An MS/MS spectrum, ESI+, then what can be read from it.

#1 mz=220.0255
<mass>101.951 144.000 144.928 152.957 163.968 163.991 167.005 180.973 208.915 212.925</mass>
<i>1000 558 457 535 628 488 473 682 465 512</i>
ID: Reads as inorganic or metal-containing ion. Confidence 0.65. Elutes at 4.0 min.

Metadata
Organism or sample type: Homo sapiens
Instrument: maXis
Preparation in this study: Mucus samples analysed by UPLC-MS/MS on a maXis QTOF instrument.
Material: lung mucus (sputum)
Dataset: CF sinusitis samples
Keywords: cystic fibrosis, sinusitis, sputum
Accession: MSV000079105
